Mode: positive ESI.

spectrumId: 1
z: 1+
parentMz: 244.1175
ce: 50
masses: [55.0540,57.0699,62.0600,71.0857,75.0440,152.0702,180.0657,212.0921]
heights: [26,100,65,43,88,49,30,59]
ion: ["C4H7+ (C7H11NO5 lost)","C4H9+ (C7H9NO5 lost)","C2H8NO+ (C9H10O4 lost)","C5H11+ (C6H7NO5 lost)","C3H7O2+ (C8H11NO3 lost)","C8H10NO2+ (C3H8O3 lost)","C9H10NO3+ (C2H8O2 lost)","C10H14NO4+ (CH4O lost)"]
Call: Best ion formula, uncertain: C11H18NO5+. Confidence 0.80. The spectrum may be mixed. Eluted at 0.9 min.

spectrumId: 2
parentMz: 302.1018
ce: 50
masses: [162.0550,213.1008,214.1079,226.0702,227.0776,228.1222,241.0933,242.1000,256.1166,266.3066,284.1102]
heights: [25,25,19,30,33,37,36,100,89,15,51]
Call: Composition C16H16NO5+; not identified further. Another ion of the same compound would help confirm this. The spectrum may be mixed. Eluted at 0.9 min.

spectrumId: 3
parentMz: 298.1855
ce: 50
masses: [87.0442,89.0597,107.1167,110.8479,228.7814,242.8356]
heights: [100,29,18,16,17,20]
ion: ["C4H7O2+","C4H9O2+",null,null,null,null]
Call: Likely formula C12H24O7 ([M+NH4]+, ion C12H28NO7+). This scan alone may not settle the call. Confidence 0.92. Eluted at 0.9 min.
Possible structures for C12H24O7 [M+NH4]+ (probability): O=CCOCCOCCOCCOCCOCCO: 0.17; 1,4,7,10,13,16-hexaoxacyclooctadecan-2-ol, OC1COCCOCCOCCOCCOCCO1: 0.06; other: 0.77

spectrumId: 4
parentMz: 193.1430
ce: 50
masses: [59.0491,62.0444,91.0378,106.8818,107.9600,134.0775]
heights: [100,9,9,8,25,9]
ion: ["C3H7O+ (C6H14O3 lost)",null,null,null,null,null]
Call: Best ion formula, uncertain: C9H21O4+. Confidence 0.85. Eluted at 0.9 min.

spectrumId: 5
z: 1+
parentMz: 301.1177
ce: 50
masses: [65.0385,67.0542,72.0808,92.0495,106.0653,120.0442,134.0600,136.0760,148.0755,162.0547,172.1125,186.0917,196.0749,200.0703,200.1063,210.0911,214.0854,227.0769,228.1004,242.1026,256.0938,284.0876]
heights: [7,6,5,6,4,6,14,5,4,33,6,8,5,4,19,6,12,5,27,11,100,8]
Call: Composition C16H17N2O4+; not identified further. Another ion of the same compound would help confirm this. Eluted at 0.9 min.

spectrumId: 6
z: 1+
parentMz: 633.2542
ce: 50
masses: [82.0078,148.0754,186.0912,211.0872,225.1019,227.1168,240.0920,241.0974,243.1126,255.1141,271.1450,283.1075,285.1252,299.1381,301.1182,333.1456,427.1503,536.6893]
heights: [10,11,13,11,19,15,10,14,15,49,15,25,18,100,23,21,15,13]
ion: [null,"C9H10NO+","C12H12NO+","C13H11N2O+","C14H13N2O+","C14H15N2O+",null,"C14H13N2O2+","C14H15N2O2+",null,null,"C16H15N2O3+","C19H15N3+•","C17H19N2O3+","C16H17N2O4+",null,"C22H23N2O7+",null]
Call: Best ion formula, uncertain: C33H37N4O9+. The call may need more than this one scan. Confidence 0.77. Eluted at 0.9 min.

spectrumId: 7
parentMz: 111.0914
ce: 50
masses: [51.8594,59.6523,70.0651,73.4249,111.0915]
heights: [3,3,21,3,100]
ion: [null,null,"C4H8N+ (C2H3N lost)",null,"precursor"]
Call: Composition C6H11N2+; not identified further. This scan alone may not settle the call. Confidence 0.98. Eluted at 0.9 min.

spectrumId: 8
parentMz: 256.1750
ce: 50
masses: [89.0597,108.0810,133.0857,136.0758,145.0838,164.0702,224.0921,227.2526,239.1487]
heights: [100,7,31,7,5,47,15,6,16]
ion: ["C4H9O2+ (C6H17NO4 lost)",null,"C6H13O3+ (C4H13NO3 lost)",null,null,null,null,null,"C10H23O6+ (NH3 lost)"]
Call: Tentatively pentaethylene glycol, OCCOCCOCCOCCOCCO (C10H22O6, [M+NH4]+). Class: Organooxygen compounds. Confidence 0.60. The spectrum may be mixed. Eluted at 0.9 min.
Possible structures for C10H22O6 [M+NH4]+ (probability): pentaethylene glycol, OCCOCCOCCOCCOCCO: 0.60; other: 0.40

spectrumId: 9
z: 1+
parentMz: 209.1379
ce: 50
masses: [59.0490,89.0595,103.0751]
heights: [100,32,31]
ion: ["C3H7O+ (C6H14O4 lost)","C4H9O2+ (C5H12O3 lost)","C5H11O2+ (piece *CCOCCOC)"]
Call: [M+H]+ of C9H20O5, probably COCCOCCOCCOCCO. Class: Organooxygen compounds. Confidence 0.82. Eluted at 0.9 min.
Possible structures for C9H20O5 [M+H]+ (probability): COCCOCCOCCOCCO: 0.82; other: 0.18

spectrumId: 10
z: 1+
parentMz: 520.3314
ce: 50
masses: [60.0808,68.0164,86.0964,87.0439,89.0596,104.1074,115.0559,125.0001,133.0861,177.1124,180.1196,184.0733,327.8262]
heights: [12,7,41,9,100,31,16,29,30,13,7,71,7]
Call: By mass alone: 133.0861 C6H13O3+, 104.1074 C5H14NO+, 89.0596 C4H9O2+, 87.0439 C4H7O2+, 86.0964 C5H12N+, 60.0808 C3H10N+. No confident formula. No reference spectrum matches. Eluted at 0.9 min.

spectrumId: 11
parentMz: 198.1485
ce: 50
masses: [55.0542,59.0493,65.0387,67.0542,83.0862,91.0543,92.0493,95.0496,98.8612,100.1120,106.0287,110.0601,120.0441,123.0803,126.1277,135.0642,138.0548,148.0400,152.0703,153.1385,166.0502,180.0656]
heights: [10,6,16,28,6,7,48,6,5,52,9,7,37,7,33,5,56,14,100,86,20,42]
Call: Best ion formula, uncertain: C11H20NO2+. This scan alone may not settle the call. Much of the strong signal is not assigned to this ion. The spectrum may be mixed. Eluted at 0.9 min.

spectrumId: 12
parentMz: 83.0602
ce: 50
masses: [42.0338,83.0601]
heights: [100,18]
ion: ["C2H4N+ (C2H3N lost)","precursor"]
Call: Composition C4H7N2+; not identified further. This scan alone may not settle the call. Confidence 0.98. Eluted at 0.9 min.

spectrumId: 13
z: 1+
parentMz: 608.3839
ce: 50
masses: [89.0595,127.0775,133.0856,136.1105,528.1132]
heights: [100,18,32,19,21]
ion: ["C4H9O2+",null,"C6H13O3+",null,null]
Call: Tentatively HO-PEG13-OH, OCCOCCOCCOCCOCCOCCOCCOCCOCCOCCOCCOCCOCCO (C26H54O14, [M+NH4]+). Confidence 0.67. Eluted at 0.9 min.
Possible structures for C26H54O14 [M+NH4]+ (probability): HO-PEG13-OH, OCCOCCOCCOCCOCCOCCOCCOCCOCCOCCOCCOCCOCCO: 0.67; other: 0.33

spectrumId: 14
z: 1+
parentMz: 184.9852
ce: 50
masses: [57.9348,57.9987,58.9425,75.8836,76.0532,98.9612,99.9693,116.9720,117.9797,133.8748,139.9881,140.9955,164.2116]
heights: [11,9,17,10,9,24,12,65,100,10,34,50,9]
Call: Likely inorganic or metal-containing ion. Confidence 0.80. Eluted at 0.9 min.

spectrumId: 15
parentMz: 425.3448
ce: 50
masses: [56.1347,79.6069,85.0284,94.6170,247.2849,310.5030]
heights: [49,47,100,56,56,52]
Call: Composition C25H46NO4+; not identified further. The selected precursor is its M+1 isotope peak. Eluted at 0.9 min.

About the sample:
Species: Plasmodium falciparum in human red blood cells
MS platform: Thermo Orbitrap Exploris 240
Dose: 41 µM
Health: infected
Material: red blood cells
Strain: PfD7-GFP
Time: 12 h
Sample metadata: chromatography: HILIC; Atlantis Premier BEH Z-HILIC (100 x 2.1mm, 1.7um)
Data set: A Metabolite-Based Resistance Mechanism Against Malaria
